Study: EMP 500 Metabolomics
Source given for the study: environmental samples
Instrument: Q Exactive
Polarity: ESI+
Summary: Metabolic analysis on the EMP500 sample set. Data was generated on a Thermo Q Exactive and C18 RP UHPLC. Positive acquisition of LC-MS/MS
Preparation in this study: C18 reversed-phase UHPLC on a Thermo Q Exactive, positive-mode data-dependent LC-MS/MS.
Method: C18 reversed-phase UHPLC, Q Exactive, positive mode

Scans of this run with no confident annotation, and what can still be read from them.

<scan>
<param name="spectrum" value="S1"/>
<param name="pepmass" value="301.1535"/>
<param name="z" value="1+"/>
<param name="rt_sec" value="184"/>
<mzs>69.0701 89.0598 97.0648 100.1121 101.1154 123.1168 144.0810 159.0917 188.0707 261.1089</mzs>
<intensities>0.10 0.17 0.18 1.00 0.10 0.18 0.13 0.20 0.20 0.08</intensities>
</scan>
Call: Ion formula probably C17H21N2O3+.
Peaks: 69.0701 C5H9+ | 97.0648 C6H9O+ | 100.1121 C6H14N+ | 123.1168 C9H15+ | 144.0810 C10H10N+ | 159.0917 C10H11N2+ | 188.0707 C11H10NO2+

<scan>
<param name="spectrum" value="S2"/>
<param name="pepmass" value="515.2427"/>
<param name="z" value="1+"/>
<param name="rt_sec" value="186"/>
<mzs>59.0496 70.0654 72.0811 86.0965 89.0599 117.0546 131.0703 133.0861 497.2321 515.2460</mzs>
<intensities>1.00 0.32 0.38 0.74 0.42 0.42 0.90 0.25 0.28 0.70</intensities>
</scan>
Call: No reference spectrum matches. Candidate ion formulas, none certain: C20H39N2O13+ (92% of fragment height). Top candidate: [M+H]+ of C20H38N2O13. Under C20H39N2O13+: assigned ions: 497.2321 C20H37N2O12+, 133.0861 C6H13O3+, 131.0703 C6H11O3+, 117.0546 C5H9O3+, 89.0599 C4H9O2+, 86.0965 C5H12N+, 72.0811 C4H10N+, 70.0654 C4H8N+, 59.0496 C3H7O+. Neutral losses: H2O to 497.2321.

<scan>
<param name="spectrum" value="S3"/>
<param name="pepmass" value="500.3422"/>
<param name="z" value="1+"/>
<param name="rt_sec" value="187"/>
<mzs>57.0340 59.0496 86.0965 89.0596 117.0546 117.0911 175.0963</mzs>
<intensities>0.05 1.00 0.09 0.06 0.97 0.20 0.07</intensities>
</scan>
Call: Likely formula C23H46O10 ([M+NH4]+, ion C23H50NO10+).
Structure candidates for C23H46O10 [M+NH4]+, most likely first: 0.14 CC(O)COC(C)COC(C)COC(C)COC(C)COC(C)COC(C)COCC(=O)O (in silico) | 0.04 CC(CO)OCC(C)OCC(C)OCC(C)OCC(C)OCC(C)OCC(C)OCC(=O)O (in silico) | 0.82 something else
Peaks: 57.0340 C3H5O+ | 59.0496 C3H7O+ | 89.0596 C4H9O2+ | 117.0546 C5H9O3+ | 117.0911 C6H13O2+ | 175.0963 C8H15O4+

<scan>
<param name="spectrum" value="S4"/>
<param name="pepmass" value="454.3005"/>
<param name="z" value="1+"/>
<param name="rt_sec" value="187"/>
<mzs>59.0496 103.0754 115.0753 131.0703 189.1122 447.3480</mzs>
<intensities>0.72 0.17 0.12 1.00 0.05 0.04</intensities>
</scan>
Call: Ion formula probably C21H44NO9+.
Peaks: 59.0496 C3H7O+ | 103.0754 C5H11O2+ | 115.0753 C6H11O2+ | 131.0703 C6H11O3+ | 189.1122 C9H17O4+

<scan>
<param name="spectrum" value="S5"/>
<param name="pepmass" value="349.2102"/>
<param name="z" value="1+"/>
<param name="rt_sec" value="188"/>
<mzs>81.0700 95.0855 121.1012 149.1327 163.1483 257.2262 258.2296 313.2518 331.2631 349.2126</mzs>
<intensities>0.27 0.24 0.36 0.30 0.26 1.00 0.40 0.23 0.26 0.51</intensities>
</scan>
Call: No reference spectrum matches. Formula: undetermined. Small ions: 163.1483 C12H19+, 149.1327 C11H17+, 121.1012 C9H13+, 95.0855 C7H11+, 81.0700 C6H9+.

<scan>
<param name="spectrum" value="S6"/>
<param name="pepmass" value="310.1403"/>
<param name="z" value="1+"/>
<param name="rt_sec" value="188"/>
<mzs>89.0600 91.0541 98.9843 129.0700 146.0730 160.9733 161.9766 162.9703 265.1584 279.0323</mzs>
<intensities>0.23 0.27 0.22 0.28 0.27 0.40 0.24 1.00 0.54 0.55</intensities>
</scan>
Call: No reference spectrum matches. Formula: undetermined. Small ions: 129.0700 C10H9+, 91.0541 C7H7+, 89.0600 C4H9O2+.

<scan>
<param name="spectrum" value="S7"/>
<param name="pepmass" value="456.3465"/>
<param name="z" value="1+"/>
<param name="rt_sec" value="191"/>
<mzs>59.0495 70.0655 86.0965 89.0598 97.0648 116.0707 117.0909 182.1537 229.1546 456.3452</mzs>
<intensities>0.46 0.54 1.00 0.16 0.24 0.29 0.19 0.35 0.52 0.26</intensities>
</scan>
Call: Ion formula probably C29H46NO3+.
Structure candidates for C29H45NO3 [M+H]+, most likely first: 0.25 Ecalcidene, C=C1C(=CC=C2CCCC3(C)C2CCC3C(C)CCC(=O)N2CCCCC2)CC(O)CC1O | 0.75 something else
Peaks: 59.0495 C3H7O+ | 70.0655 C4H8N+ | 86.0965 C5H12N+ | 97.0648 C6H9O+ | 116.0707 C5H10NO2+ | 117.0909 C6H13O2+ | 182.1537 C11H20NO+ | 456.3452 C29H46NO3+ precursor

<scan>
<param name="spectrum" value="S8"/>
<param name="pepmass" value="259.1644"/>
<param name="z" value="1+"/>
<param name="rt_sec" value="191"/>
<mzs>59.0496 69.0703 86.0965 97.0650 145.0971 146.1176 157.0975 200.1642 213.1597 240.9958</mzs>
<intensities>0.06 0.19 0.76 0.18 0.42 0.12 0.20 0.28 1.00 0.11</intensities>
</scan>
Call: [M+H]+ of C12H22N2O4; a weak lead is CC(C)CC(=NO)C(=O)NC(CC(C)C)C(=O)O or something close to it.
Structure candidates for C12H22N2O4 [M+H]+, most likely first: 0.55 CC(C)CC(=NO)C(=O)NC(CC(C)C)C(=O)O | 0.04 CCC(C)C(NC(=O)C(CC(C)C)=NO)C(=O)O (in silico) | 0.41 something else
Peaks: 59.0496 C3H7O+ | 69.0703 C5H9+ | 86.0965 C5H12N+ | 97.0650 C6H9O+ | 145.0971 C6H13N2O2+ | 146.1176 C7H16NO2+ | 157.0975 C7H13N2O2+ | 200.1642 C11H22NO2+ (CHNO2 lost) | 213.1597 C11H21N2O2+ (CH2O2 lost)

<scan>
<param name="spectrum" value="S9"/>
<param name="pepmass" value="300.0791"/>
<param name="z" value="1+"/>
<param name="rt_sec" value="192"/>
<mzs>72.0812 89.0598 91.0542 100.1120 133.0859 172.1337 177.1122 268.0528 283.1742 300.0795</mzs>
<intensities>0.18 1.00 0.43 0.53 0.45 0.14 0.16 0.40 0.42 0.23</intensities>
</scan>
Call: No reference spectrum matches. Formula: undetermined. Neutral losses: CH4O to 268.0528. Small ions: 91.0542 C7H7+, 89.0598 C4H9O2+, 72.0812 C4H10N+.

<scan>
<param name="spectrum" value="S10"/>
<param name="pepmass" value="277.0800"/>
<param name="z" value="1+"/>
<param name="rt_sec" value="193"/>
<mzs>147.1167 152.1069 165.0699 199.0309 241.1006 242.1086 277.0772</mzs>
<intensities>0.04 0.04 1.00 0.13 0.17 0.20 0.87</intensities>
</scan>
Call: Ion formula probably C19H14Cl+.
Structure candidates, most likely first: 0.30 (2-Chlorophenyl)diphenylmethanol, OC(c1ccccc1)(c1ccccc1)c1ccccc1Cl as [M+H-H2O]+ | 0.04 9-(3-chlorophenyl)-4aH-fluorene, Clc1cccc(C2=C3C=CC=CC3c3ccccc32)c1 as [M+H]+ | 0.66 something else
Peaks: 165.0699 C13H9+ | 199.0309 C13H8Cl+ (C6H6 lost) | 241.1006 C19H13+ (HCl lost) | 242.1086 C19H14+• | 277.0772 C19H14Cl+ precursor

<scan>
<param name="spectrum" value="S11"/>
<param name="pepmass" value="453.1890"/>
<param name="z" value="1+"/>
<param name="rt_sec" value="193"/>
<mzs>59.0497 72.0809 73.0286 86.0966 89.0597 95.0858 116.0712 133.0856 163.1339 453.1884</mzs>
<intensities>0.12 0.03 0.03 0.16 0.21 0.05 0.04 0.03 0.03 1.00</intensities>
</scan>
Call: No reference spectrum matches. Candidate ion formulas, none certain: C18H33N2O9S+ (88% of fragment height). Small ions: 116.0712 C5H10NO2+, 95.0858 C7H11+, 89.0597 C4H9O2+, 86.0966 C5H12N+, 73.0286 C3H5O2+, 72.0809 C4H10N+, 59.0497 C3H7O+.

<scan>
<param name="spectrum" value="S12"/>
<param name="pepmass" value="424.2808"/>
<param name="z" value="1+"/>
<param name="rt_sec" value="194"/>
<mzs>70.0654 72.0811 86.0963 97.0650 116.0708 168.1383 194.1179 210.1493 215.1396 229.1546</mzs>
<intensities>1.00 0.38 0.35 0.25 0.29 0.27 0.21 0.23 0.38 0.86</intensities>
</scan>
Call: Likely formula C22H37N3O5 ([M+H]+, ion C22H38N3O5+).
Structure candidates for C22H37N3O5 [M+H]+, most likely first: 0.11 CCCC=CC(=O)NC(C(=O)N1CCCC1C(=O)NC(C(=O)O)C(C)CC)C(C)C (in silico) | 0.05 CCC=CC(=O)NC(C(=O)NC(C(=O)N1CCCC1C(=O)O)C(C)CC)C(C)CC (in silico) | 0.84 something else
Peaks: 70.0654 C4H8N+ | 72.0811 C4H10N+ | 86.0963 C5H12N+ | 97.0650 C6H9O+ | 116.0708 C5H10NO2+ | 168.1383 C10H18NO+ | 194.1179 C11H16NO2+ | 210.1493 C12H20NO2+ | 215.1396 C10H19N2O3+ | 229.1546 C11H21N2O3+

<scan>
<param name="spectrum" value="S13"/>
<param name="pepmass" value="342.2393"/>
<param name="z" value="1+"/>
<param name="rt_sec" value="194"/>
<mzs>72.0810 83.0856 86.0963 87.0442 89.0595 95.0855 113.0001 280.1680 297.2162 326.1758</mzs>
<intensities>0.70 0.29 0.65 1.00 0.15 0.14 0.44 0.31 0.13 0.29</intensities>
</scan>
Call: Ion formula probably C20H33NNaO2+. Another ion of the same compound would help confirm this.
Peaks: 72.0810 C4H10N+ | 83.0856 C6H11+ | 86.0963 C5H12N+ | 87.0442 C4H7O2+ | 95.0855 C7H11+

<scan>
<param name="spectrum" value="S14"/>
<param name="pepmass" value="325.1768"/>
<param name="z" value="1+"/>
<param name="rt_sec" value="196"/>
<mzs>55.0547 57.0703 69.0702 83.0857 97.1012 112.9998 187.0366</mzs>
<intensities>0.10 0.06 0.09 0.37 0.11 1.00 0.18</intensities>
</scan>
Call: Ion formula probably C19H26NaO3+. Another ion of the same compound would help confirm this.
Peaks: 55.0547 C4H7+ | 57.0703 C4H9+ | 69.0702 C5H9+ | 83.0857 C6H11+ | 97.1012 C7H13+ | 187.0366 C9H8NaO3+

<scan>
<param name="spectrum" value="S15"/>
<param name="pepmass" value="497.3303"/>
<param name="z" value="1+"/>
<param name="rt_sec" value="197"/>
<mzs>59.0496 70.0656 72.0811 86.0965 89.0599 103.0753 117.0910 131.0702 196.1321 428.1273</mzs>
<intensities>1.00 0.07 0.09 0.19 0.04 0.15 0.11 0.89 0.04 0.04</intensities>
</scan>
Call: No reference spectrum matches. Formula: undetermined. Small ions: 86.0965 C5H12N+, 72.0811 C4H10N+, 70.0656 C4H8N+, 59.0496 C3H7O+.

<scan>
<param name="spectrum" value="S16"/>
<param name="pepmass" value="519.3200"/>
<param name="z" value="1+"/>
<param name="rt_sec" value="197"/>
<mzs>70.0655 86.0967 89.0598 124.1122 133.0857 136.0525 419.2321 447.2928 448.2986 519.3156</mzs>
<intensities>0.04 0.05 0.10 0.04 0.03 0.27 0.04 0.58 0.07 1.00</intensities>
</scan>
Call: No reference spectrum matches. Formula: undetermined. Small ions: 124.1122 C8H14N+, 89.0598 C4H9O2+, 86.0967 C5H12N+, 70.0655 C4H8N+.

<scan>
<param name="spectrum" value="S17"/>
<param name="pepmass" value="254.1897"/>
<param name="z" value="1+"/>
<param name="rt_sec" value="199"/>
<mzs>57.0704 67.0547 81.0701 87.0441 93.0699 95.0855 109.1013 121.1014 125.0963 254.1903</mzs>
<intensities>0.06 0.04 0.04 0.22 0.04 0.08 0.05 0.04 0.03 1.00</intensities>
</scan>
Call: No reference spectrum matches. Formula: undetermined. Small ions: 121.1014 C9H13+, 109.1013 C8H13+, 95.0855 C7H11+, 93.0699 C7H9+, 81.0701 C6H9+, 67.0547 C5H7+, 57.0704 C4H9+.

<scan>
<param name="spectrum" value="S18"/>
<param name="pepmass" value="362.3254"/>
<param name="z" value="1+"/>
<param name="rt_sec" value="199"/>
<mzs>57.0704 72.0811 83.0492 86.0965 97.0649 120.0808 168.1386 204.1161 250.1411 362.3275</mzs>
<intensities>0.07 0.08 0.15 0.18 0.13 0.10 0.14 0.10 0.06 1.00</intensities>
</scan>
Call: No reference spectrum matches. Candidate ion formulas, none certain: C20H44NO4+ (81% of fragment height). Under C20H44NO4+: fragment formulas: 168.1386 C10H18NO+, 97.0649 C6H9O+, 83.0492 C5H7O+, 57.0704 C4H9+.

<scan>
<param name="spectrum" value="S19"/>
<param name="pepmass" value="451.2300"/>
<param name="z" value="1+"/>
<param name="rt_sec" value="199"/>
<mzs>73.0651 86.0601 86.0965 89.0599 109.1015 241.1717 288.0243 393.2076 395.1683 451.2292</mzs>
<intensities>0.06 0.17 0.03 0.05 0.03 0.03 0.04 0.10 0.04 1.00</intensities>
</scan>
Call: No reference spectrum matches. Formula: undetermined. Neutral losses: C4H8 to 395.1683. Small ions: 109.1015 C8H13+, 89.0599 C4H9O2+, 86.0965 C5H12N+, 86.0601 C4H8NO+, 73.0651 C4H9O+.

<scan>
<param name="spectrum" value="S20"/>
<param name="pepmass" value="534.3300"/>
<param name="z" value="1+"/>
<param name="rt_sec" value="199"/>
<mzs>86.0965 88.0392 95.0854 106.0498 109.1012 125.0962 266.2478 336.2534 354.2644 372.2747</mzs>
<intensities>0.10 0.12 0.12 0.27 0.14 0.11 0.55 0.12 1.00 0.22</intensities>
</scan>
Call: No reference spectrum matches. Formula: undetermined. Small ions: 125.0962 C8H13O+, 109.1012 C8H13+, 106.0498 C3H8NO3+, 95.0854 C7H11+, 88.0392 C3H6NO2+, 86.0965 C5H12N+.

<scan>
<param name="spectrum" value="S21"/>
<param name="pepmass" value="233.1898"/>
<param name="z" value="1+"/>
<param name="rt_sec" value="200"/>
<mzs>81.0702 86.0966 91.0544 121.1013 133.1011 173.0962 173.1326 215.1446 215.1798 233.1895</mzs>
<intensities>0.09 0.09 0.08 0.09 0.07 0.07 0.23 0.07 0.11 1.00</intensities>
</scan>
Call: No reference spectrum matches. Formula: undetermined. Neutral losses: H2O to 215.1798. Small ions: 173.1326 C13H17+, 133.1011 C10H13+, 121.1013 C9H13+, 91.0544 C7H7+, 81.0702 C6H9+.

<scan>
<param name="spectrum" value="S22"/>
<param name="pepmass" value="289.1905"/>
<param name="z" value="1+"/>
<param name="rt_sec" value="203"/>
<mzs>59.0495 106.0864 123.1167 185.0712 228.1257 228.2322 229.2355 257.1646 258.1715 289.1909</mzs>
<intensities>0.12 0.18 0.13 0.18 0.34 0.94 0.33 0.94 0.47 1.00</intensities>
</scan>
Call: Ion formula probably C17H25N2O2+. A better scan would help confirm this.
Peaks: 59.0495 C3H7O+ | 106.0864 C4H12NO2+ | 123.1167 C9H15+ | 228.1257 C14H16N2O+• | 257.1646 C16H21N2O+ (CH4O lost) | 258.1715 C16H22N2O+• | 289.1909 C17H25N2O2+ precursor

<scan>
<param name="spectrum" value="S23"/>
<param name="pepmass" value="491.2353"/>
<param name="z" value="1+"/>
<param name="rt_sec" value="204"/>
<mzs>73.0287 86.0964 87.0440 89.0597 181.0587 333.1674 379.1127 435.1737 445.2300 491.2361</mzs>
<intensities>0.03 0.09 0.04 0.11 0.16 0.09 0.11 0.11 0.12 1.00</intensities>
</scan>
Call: Ion formula probably C23H36N2NaO8+.
Peaks: 73.0287 C3H5O2+ | 86.0964 C5H12N+ | 87.0440 C4H7O2+ | 89.0597 C4H9O2+ | 181.0587 C6H10N2NaO3+ | 379.1127 C15H20N2NaO8+ | 435.1737 C19H28N2NaO8+ (C4H8 lost) | 445.2300 C22H34N2NaO6+ (CH2O2 lost) | 491.2361 C23H36N2NaO8+ precursor

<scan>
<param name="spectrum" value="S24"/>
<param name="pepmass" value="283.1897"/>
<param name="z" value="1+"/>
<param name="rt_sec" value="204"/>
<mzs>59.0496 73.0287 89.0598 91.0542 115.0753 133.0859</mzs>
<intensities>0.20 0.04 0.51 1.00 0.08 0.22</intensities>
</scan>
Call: Likely formula C16H26O4 ([M+H]+, ion C16H27O4+). A better scan would help confirm this.
Peaks: 59.0496 C3H7O+ | 73.0287 C3H5O2+ | 91.0542 C7H7+ | 115.0753 C6H11O2+

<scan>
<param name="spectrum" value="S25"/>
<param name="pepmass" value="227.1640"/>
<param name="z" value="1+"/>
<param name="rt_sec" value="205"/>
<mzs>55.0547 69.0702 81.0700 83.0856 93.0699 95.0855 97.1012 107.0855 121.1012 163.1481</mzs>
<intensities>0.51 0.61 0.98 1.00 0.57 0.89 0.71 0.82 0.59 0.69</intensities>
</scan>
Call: [M+H-H2O]+ of C13H24O4; a weak lead is Brassylic acid, O=C(O)CCCCCCCCCCCC(=O)O or something close to it.
Structure candidates for C13H24O4 [M+H-H2O]+, most likely first: 0.65 Brassylic acid, O=C(O)CCCCCCCCCCCC(=O)O | 0.35 something else
Peaks: 55.0547 C4H7+ | 69.0702 C5H9+ | 81.0700 C6H9+ | 83.0856 C6H11+ | 93.0699 C7H9+ | 95.0855 C7H11+ | 97.1012 C7H13+ | 107.0855 C8H11+ | 121.1012 C9H13+ | 163.1481 C12H19+ (CH2O2 + H2O lost)

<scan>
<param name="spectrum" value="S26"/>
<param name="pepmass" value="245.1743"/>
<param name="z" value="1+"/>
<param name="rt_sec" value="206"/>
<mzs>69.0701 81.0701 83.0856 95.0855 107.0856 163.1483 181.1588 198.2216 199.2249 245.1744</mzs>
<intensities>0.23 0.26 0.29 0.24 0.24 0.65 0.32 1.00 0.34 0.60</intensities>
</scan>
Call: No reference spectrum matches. Formula: undetermined. Neutral losses: CH2O2 + H2O to 181.1588. Small ions: 95.0855 C7H11+, 83.0856 C6H11+, 81.0701 C6H9+, 69.0701 C5H9+.

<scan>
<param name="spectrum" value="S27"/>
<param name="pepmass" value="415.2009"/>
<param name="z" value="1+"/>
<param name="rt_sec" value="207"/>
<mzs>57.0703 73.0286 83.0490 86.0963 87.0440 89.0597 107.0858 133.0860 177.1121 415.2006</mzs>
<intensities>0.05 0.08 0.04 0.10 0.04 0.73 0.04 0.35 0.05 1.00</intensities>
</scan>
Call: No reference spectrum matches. Candidate ion formulas, none certain: C18H31N4O5S+ (91% of fragment height). Small ions: 107.0858 C8H11+, 89.0597 C4H9O2+, 87.0440 C4H7O2+, 86.0963 C5H12N+, 73.0286 C3H5O2+, 57.0703 C4H9+.

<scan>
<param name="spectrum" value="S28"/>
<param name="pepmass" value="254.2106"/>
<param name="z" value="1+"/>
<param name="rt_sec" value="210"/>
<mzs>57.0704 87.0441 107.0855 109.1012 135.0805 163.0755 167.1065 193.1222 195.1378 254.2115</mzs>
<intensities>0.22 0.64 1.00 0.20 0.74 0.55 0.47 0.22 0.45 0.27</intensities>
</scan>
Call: Likely formula C15H24O2 ([M+NH4]+, ion C15H28NO2+).
Peaks: 57.0704 C4H9+ | 87.0441 C4H7O2+ | 107.0855 C8H11+ | 109.1012 C8H13+ | 135.0805 C9H11O+ | 167.1065 C10H15O2+ (C5H13N lost) | 195.1378 C12H19O2+ (C3H9N lost) | 254.2115 C15H28NO2+ precursor

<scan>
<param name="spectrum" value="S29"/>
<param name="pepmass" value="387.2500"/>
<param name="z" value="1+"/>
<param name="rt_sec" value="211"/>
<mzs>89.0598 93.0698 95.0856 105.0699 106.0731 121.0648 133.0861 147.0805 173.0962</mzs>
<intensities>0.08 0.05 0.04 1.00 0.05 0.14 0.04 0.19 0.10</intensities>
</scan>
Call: Ion formula probably C22H36NaO4+. Another ion of the same compound would help confirm this.
Peaks: 93.0698 C7H9+ | 95.0856 C7H11+ | 105.0699 C8H9+ | 121.0648 C8H9O+ | 147.0805 C10H11O+ | 173.0962 C12H13O+

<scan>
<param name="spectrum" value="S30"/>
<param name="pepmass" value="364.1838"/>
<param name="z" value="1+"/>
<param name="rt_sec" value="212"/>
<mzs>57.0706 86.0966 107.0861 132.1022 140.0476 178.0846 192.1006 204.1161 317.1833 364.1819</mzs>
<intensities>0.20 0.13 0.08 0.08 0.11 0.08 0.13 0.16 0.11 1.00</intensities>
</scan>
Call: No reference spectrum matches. Formula: undetermined. Small ions: 132.1022 C6H14NO2+, 107.0861 C8H11+, 86.0966 C5H12N+, 57.0706 C4H9+.

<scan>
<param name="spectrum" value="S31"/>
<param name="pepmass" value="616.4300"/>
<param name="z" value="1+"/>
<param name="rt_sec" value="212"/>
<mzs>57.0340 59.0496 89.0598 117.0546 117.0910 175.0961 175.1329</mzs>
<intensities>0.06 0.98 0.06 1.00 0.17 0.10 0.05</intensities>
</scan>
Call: Likely formula C29H58O12 ([M+NH4]+, ion C29H62NO12+).
Structure candidates for C29H58O12 [M+NH4]+, most likely first: 0.14 CC(O)COC(C)COC(C)COC(C)COC(C)COC(C)COC(C)COC(C)COC(C)COCC(=O)O (in silico) | 0.04 CC(CO)OCC(C)OCC(C)OCC(C)OCC(C)OCC(C)OCC(C)OCC(C)OCC(C)OCC(=O)O (in silico) | 0.82 something else
Peaks: 57.0340 C3H5O+ | 59.0496 C3H7O+ | 89.0598 C4H9O2+ | 117.0546 C5H9O3+ | 117.0910 C6H13O2+ | 175.0961 C8H15O4+ | 175.1329 C9H19O3+

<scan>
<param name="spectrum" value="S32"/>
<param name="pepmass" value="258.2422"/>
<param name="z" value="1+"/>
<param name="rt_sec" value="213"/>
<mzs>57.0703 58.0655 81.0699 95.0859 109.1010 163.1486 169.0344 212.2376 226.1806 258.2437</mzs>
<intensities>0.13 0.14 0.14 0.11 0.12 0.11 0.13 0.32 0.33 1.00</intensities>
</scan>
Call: The ion is C15H32NO2+.
Peaks: 57.0703 C4H9+ | 58.0655 C3H8N+ | 81.0699 C6H9+ | 95.0859 C7H11+ | 109.1010 C8H13+ | 163.1486 C12H19+ (C3H13NO2 lost) | 212.2376 C14H30N+ (CH2O2 lost) | 258.2437 C15H32NO2+ precursor

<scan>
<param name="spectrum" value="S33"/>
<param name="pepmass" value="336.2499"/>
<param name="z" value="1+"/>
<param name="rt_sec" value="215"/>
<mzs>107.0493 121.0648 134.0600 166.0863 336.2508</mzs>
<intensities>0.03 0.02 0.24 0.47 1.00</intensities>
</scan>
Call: Ion formula probably C18H35NNaO3+. Another ion of the same compound would help confirm this.

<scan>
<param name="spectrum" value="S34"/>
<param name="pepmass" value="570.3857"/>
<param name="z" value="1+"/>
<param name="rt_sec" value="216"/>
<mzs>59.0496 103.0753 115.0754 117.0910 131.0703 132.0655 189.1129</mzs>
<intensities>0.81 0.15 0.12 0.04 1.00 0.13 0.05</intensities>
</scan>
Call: Ion formula probably C27H56NO11+.
Peaks: 59.0496 C3H7O+ | 103.0753 C5H11O2+ | 115.0754 C6H11O2+ | 117.0910 C6H13O2+ | 131.0703 C6H11O3+ | 189.1129 C9H17O4+
